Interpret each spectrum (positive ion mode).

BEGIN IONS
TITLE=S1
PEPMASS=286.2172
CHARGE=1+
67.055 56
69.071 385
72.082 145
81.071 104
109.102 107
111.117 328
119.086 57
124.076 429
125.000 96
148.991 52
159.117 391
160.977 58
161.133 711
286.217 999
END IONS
Fragments with one fitting formula: 161.133 C12H17+, 159.117 C12H15+, 124.076 C7H10NO+, 119.086 C9H11+, 111.117 C8H15+, 109.102 C8H13+, 81.071 C6H9+, 72.082 C4H10N+, 69.071 C5H9+, 67.055 C5H7+. No formula scored well. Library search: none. Observed at 2665 s.

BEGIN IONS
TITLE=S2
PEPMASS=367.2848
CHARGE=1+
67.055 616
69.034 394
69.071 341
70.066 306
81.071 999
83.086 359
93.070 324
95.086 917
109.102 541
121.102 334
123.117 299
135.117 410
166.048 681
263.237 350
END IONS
Fragments with one fitting formula: 123.117 C9H15+, 121.102 C9H13+, 109.102 C8H13+, 95.086 C7H11+, 93.070 C7H9+, 83.086 C6H11+, 81.071 C6H9+, 70.066 C4H8N+, 69.071 C5H9+, 69.034 C4H5O+, 67.055 C5H7+. Often a marker: 70.066 (proline immonium); isomers are possible. No formula scored well. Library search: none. Observed at 2680 s.

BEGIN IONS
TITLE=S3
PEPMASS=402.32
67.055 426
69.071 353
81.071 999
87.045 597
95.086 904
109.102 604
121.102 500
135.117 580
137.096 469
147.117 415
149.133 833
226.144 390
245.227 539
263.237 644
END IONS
Fragments with one fitting formula: 149.133 C11H17+, 147.117 C11H15+, 121.102 C9H13+, 109.102 C8H13+, 95.086 C7H11+, 87.045 C4H7O2+, 81.071 C6H9+, 69.071 C5H9+, 67.055 C5H7+. No formula scored well. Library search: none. Observed at 2682 s.

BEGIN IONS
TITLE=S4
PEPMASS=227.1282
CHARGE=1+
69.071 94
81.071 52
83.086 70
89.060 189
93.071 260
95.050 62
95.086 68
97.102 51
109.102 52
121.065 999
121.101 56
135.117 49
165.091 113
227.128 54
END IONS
Fragments with one fitting formula: 121.101 C9H13+, 121.065 C8H9O+, 109.102 C8H13+, 97.102 C7H13+, 95.086 C7H11+, 95.050 C6H7O+, 93.071 C7H9+, 89.060 C4H9O2+, 83.086 C6H11+, 81.071 C6H9+, 69.071 C5H9+. Often a marker: 89.060 (polyethylene glycol unit); isomers are possible. No formula scored well. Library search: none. Observed at 2668 s.

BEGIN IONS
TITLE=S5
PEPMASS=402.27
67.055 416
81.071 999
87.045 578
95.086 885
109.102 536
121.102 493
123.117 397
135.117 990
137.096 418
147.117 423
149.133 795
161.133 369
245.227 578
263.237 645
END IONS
Fragments with one fitting formula: 161.133 C12H17+, 149.133 C11H17+, 147.117 C11H15+, 123.117 C9H15+, 121.102 C9H13+, 109.102 C8H13+, 95.086 C7H11+, 87.045 C4H7O2+, 81.071 C6H9+, 67.055 C5H7+. No formula scored well. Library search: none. Observed at 2684 s.

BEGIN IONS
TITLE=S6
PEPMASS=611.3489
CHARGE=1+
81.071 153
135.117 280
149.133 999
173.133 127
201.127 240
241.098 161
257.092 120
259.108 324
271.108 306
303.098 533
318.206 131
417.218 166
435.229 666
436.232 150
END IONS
Fragments with one fitting formula: 149.133 C11H17+, 81.071 C6H9+. No formula scored well. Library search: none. Observed at 2661 s.

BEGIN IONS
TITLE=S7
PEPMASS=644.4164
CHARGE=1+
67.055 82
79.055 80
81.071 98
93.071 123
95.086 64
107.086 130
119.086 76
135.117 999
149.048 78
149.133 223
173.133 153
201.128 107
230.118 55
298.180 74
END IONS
Fragments with one fitting formula: 149.133 C11H17+, 119.086 C9H11+, 107.086 C8H11+, 95.086 C7H11+, 93.071 C7H9+, 81.071 C6H9+, 79.055 C6H7+, 67.055 C5H7+. No formula scored well. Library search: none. Observed at 2661 s.

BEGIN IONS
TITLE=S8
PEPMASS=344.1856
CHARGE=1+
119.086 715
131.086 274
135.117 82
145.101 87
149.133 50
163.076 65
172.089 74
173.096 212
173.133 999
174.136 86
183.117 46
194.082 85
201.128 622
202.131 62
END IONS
Fragments with one fitting formula: 145.101 C11H13+, 131.086 C10H11+, 119.086 C9H11+. No formula scored well. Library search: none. Observed at 2666 s.

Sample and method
Sample origin: Aspergillus aculeatus
Acquired on: Q Exactive
Data set: FAC-MS A terreus
Tags: FAC-MS
